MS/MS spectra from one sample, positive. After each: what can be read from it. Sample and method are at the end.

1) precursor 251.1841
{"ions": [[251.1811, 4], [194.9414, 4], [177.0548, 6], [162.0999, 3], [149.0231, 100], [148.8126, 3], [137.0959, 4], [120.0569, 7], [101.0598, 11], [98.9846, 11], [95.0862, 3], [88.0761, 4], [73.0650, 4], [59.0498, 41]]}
Best ion formula, uncertain: C12H27O5+. The call may need more than this one scan. Much of the strong signal is not assigned to this ion. Retention 7.9 min.

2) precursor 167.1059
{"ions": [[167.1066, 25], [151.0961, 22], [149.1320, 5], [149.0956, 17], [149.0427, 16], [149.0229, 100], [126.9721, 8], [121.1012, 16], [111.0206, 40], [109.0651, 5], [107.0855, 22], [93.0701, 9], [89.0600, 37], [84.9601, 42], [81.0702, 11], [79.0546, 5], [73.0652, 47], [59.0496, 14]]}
Likely formula C10H14O2 ([M+H]+, ion C10H15O2+). Much of the strong signal is not assigned to this ion. Retention 7.9 min.

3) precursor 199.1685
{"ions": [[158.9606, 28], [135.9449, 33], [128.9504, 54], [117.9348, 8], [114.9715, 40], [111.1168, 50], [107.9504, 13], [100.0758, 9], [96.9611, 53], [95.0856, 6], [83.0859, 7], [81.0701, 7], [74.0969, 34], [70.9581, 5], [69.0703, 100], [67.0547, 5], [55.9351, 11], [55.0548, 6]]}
Likely formula C12H22O2 ([M+H]+, ion C12H23O2+). Much of the strong signal is not assigned to this ion. Retention 7.9 min.

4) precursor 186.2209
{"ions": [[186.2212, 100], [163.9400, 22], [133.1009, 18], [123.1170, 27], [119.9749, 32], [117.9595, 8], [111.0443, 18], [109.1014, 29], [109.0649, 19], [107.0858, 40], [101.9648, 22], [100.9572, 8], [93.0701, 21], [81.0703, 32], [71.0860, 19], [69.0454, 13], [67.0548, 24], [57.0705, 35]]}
Composition C12H28N+; not identified further. Retention 7.9 min.

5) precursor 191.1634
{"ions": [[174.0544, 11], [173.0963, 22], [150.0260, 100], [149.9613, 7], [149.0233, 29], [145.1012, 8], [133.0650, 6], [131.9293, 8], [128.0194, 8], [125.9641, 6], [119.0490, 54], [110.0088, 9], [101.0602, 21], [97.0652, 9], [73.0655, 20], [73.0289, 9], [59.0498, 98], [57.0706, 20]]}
Best ion formula, uncertain: C10H23O3+. Much of the strong signal is not assigned to this ion. Retention 7.9 min.

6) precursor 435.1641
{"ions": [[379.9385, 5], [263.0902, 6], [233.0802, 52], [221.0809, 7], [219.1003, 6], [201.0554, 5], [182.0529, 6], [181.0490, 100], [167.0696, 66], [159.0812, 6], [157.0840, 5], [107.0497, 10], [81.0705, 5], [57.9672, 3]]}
[M+H]+ of C22H26O9; best candidate, uncertain: Ciwujiatone, COc1cc(C(=O)C2COC(c3cc(OC)c(O)c(OC)c3)C2CO)cc(OC)c1O. Class: Furanoid lignans. Confidence 0.63. Retention 7.9 min.
Fragment ions: m/z 81.0705 C6H9+; m/z 107.0497 C7H7O+; m/z 159.0812 C11H11O+; m/z 167.0696 C9H11O3+; m/z 181.0490 C9H9O4+; m/z 201.0554 C12H9O3+; m/z 219.1003 C13H15O3+; m/z 221.0809 C12H13O4+; m/z 233.0802 C13H13O4+; m/z 263.0902 C14H15O5+
Structure candidates for C22H26O9 [M+H]+, most likely first: Ciwujiatone, COc1cc(C(=O)C2COC(c3cc(OC)c(O)c(OC)c3)C2CO)cc(OC)c1O (0.63); not listed (0.37)

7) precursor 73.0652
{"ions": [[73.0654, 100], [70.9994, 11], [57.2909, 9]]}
Composition C4H9O+; not identified further. A better scan would help confirm this. Retention 8.0 min.

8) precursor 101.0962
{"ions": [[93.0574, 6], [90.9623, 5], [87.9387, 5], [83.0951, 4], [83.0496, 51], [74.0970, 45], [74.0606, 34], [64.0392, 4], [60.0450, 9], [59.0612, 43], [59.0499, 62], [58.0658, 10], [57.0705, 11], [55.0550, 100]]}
Likely formula C6H12O ([M+H]+, ion C6H13O+). Retention 8.0 min.

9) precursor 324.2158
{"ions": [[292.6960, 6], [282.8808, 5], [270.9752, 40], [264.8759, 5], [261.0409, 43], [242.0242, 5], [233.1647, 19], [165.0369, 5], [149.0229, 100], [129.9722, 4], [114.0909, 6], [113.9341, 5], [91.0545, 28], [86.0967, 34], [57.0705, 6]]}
Likely formula C18H29NO4 ([M+H]+, ion C18H30NO4+). Confidence 0.70. Retention 8.0 min.
Fragment ions: m/z 57.0705 C4H9+; m/z 86.0967 C5H12N+; m/z 91.0545 C7H7+; m/z 114.0909 C6H12NO+; m/z 149.0229 C8H5O3+
Structure candidates, most likely first: Dipentyl phthalate, CCCCCOC(=O)c1ccccc1C(=O)OCCCCC as [M+NH4]+ (0.18); 3-(3,4-dihydroxyphenyl)-2-(nonylamino)propanoic acid, CCCCCCCCCNC(Cc1ccc(O)c(O)c1)C(=O)O as [M+H]+ (0.09); not listed (0.73)

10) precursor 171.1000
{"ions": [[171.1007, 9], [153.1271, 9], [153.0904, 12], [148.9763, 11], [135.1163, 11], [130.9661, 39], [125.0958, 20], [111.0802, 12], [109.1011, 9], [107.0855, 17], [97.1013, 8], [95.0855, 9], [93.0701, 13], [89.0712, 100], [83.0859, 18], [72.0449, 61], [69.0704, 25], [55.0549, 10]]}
Composition C9H15O3+; not identified further. A better scan would help confirm this. Retention 8.0 min.

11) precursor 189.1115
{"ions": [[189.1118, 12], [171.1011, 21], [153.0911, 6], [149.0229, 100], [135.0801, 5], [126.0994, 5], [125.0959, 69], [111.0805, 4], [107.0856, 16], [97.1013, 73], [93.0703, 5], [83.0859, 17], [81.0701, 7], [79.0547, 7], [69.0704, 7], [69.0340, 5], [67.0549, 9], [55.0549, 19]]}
[M+H]+ of C9H16O4; best candidate, uncertain: Azelaic acid, O=C(O)CCCCCCCC(=O)O. Class: Fatty Acyls. Confidence 0.64. Retention 8.0 min.
Fragment ions: m/z 55.0549 C4H7+; m/z 67.0549 C5H7+; m/z 69.0340 C4H5O+; m/z 69.0704 C5H9+; m/z 79.0547 C6H7+; m/z 81.0701 C6H9+; m/z 83.0859 C6H11+; m/z 93.0703 C7H9+ (C2H8O4 lost); m/z 97.1013 C7H13+ (C2H4O4 lost); m/z 107.0856 C8H11+ (CH6O4 lost); m/z 111.0805 C7H11O+ (C2H6O3 lost); m/z 125.0959 C8H13O+ (CH2O2 + H2O lost); m/z 135.0801 C9H11O+ (3 H2O lost); m/z 153.0911 C9H13O2+ (2 H2O lost); m/z 171.1011 C9H15O3+ (H2O lost); m/z 189.1118 C9H17O4+ (precursor)
Structure candidates for C9H16O4 [M+H]+, most likely first: Azelaic acid, O=C(O)CCCCCCCC(=O)O (0.64); not listed (0.36)

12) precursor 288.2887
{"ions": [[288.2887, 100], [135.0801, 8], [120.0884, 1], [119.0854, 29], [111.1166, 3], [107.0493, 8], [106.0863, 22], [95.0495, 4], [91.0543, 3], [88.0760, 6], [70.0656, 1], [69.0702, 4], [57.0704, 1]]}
Composition C17H38NO2+; not identified further. Retention 8.0 min.

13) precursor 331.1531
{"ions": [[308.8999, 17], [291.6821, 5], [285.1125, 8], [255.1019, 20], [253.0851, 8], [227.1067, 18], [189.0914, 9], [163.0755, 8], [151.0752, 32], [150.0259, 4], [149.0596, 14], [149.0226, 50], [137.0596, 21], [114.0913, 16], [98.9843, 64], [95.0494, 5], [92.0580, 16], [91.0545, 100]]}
Likely formula C19H22O5 ([M+H]+, ion C19H23O5+). Confidence 0.87. Retention 8.0 min.
Fragment ions: m/z 91.0545 C7H7+; m/z 95.0494 C6H7O+; m/z 137.0596 C8H9O2+; m/z 149.0226 C8H5O3+; m/z 149.0596 C9H9O2+; m/z 151.0752 C9H11O2+; m/z 163.0755 C10H11O2+; m/z 189.0914 C12H13O2+; m/z 227.1067 C15H15O2+; m/z 253.0851 C16H13O3+ (C3H10O2 lost); m/z 255.1019 C16H15O3+ (C3H8O2 lost); m/z 285.1125 C17H17O4+ (C2H6O lost)

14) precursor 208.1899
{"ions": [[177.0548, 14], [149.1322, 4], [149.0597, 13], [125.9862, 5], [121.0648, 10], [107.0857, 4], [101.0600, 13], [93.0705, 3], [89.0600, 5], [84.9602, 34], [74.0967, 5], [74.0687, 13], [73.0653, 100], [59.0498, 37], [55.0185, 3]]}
Best ion formula, uncertain: C10H26NO3+. Confidence 0.68. Retention 8.0 min.
Fragment ions: m/z 59.0498 C3H7O+; m/z 73.0653 C4H9O+; m/z 89.0600 C4H9O2+; m/z 101.0600 C5H9O2+

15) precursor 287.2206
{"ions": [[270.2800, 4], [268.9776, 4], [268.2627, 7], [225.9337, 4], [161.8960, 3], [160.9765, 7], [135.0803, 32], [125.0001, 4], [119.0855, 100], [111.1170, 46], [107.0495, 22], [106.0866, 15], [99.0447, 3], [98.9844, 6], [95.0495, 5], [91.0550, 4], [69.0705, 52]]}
[M+H]+ of C16H30O4, probably 2,2,4-Trimethyl-1,3-pentadienol diisobutyrate, CC(C)C(=O)OCC(C)(C)C(OC(=O)C(C)C)C(C)C. Confidence 0.80. Retention 8.1 min.
Fragment ions: m/z 69.0705 C5H9+; m/z 95.0495 C6H7O+; m/z 107.0495 C7H7O+; m/z 111.1170 C8H15+; m/z 119.0855 C9H11+; m/z 135.0803 C9H11O+
Structure candidates for C16H30O4 [M+H]+, most likely first: 2,2,4-Trimethyl-1,3-pentadienol diisobutyrate, CC(C)C(=O)OCC(C)(C)C(OC(=O)C(C)C)C(C)C (0.80); not listed (0.20)

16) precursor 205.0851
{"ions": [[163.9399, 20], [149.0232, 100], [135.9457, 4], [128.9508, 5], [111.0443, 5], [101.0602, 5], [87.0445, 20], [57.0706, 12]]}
[M+H-H2O]+ of C12H14O4; best candidate, uncertain: Monobutyl phthalate, CCCCOC(=O)c1ccccc1C(=O)O. Confidence 0.64. Retention 8.1 min.
Fragment ions: m/z 57.0706 C4H9+; m/z 87.0445 C4H7O2+; m/z 101.0602 C5H9O2+; m/z 111.0443 C6H7O2+ (C6H6O lost); m/z 149.0232 C8H5O3+ (C4H8 lost)
Structure candidates for C12H14O4 [M+H-H2O]+, most likely first: Monobutyl phthalate, CCCCOC(=O)c1ccccc1C(=O)O (0.64); not listed (0.36)

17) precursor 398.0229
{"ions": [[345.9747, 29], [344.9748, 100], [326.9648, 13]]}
Candidate ion formulas, none certain: C15H10F2N3O6S+ (77% of fragment height). Retention 8.1 min.

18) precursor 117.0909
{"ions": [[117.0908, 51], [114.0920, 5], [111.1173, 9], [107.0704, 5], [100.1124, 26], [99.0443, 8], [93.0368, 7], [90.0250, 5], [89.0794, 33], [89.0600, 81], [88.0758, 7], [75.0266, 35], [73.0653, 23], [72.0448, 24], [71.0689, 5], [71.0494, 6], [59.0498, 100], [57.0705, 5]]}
Best ion formula, uncertain: C6H13O2+. Possibly formed in the source. Confidence 0.76. Retention 8.1 min.
Fragment ions: m/z 57.0705 C4H9+ (C2H4O2 lost); m/z 59.0498 C3H7O+ (C3H6O lost); m/z 71.0494 C4H7O+ (C2H6O lost); m/z 73.0653 C4H9O+ (C2H4O lost); m/z 89.0600 C4H9O2+ (C2H4 lost); m/z 117.0908 C6H13O2+ (precursor)

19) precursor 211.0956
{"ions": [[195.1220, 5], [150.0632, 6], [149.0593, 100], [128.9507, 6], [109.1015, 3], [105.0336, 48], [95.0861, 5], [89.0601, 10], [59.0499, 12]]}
[M+H]+ of C11H14O4; best candidate, uncertain: 2-(2-Hydroxyethoxy)ethyl benzoate, O=C(OCCOCCO)c1ccccc1. Class: Benzene and substituted derivatives. A better scan would help confirm this. Confidence 0.67. Retention 8.1 min.
Fragment ions: m/z 59.0499 C3H7O+; m/z 89.0601 C4H9O2+; m/z 95.0861 C7H11+; m/z 105.0336 C7H5O+; m/z 149.0593 C9H9O2+ (C2H6O2 lost)
Structure candidates for C11H14O4 [M+H]+, most likely first: 2-(2-Hydroxyethoxy)ethyl benzoate, O=C(OCCOCCO)c1ccccc1 (0.67); not listed (0.33)

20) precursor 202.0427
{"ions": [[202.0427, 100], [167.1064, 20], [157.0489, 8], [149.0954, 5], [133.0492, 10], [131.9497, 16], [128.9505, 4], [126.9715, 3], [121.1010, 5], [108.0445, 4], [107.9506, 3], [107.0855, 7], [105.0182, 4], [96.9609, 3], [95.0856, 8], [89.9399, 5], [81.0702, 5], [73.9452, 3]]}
Fragments with one fitting formula: 105.0182 C3H5O4+. Retention 8.1 min.

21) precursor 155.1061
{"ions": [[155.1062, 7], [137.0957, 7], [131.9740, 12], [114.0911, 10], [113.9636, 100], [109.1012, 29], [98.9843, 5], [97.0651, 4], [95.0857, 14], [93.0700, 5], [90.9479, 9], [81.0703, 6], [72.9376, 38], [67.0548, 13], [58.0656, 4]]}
Likely formula C9H14O2 ([M+H]+, ion C9H15O2+). Much of the strong signal is not assigned to this ion. Retention 8.1 min.

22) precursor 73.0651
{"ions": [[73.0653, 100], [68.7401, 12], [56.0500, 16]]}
Composition C4H9O+; not identified further. A better scan would help confirm this. Retention 8.1 min.

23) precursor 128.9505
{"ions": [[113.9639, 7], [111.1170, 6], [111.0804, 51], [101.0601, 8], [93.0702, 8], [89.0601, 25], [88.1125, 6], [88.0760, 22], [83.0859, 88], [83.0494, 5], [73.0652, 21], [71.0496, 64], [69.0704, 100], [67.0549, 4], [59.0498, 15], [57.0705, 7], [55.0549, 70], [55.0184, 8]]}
Unknown. Retention 8.1 min.

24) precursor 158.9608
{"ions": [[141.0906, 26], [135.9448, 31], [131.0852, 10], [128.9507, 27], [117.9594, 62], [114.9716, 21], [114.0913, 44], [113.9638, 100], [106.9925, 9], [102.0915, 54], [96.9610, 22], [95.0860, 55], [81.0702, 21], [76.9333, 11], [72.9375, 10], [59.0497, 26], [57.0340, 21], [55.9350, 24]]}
Probably not a sample metabolite as such: iron adduct ion, FeC3H5NO3+. Confidence 0.97. Retention 8.1 min.

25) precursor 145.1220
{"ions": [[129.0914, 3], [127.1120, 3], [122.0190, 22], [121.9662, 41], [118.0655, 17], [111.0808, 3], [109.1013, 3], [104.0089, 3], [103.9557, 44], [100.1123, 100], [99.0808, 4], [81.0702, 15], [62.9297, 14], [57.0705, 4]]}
Likely formula C8H16O2 ([M+H]+, ion C8H17O2+). Much of the strong signal is not assigned to this ion. Retention 8.2 min.

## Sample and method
Listed for the study as a whole: Bacteria, Fungi
Mass spectrometer: Q Exactive Plus
Sample: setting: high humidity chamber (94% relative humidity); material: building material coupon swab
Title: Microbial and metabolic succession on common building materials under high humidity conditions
Tags: metabolomics, built environment
